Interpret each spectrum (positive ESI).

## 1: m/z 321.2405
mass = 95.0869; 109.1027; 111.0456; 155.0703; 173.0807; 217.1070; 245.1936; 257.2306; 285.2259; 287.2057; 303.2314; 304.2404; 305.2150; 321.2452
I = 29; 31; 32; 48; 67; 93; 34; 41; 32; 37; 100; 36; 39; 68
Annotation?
Tentative composition C20H33O3+. This scan alone may not settle the call. Much of the strong signal is not assigned to this ion. It comes off at 6.1 min.

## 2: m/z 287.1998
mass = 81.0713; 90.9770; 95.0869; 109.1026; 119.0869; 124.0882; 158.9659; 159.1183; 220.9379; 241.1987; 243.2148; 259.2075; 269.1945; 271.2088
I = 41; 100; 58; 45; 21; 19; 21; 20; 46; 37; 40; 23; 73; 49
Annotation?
Unknown. It comes off at 6.1 min.

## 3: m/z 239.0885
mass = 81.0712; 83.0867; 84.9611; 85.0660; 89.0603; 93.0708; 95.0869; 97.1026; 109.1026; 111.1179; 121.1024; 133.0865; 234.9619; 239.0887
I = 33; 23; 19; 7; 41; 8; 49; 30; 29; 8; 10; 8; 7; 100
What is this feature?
Composition C10H16NaO5+; not identified further. Another ion of the same compound would help confirm this. It comes off at 6.2 min.

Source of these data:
Mass spectrometer: Q Exactive
Study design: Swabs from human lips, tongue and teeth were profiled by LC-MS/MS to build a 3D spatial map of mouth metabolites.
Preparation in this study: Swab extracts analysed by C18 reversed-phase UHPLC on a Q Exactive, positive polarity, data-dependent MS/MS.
Method: C18 RP-UHPLC, Q Exactive, positive mode
Run type: standard
Project: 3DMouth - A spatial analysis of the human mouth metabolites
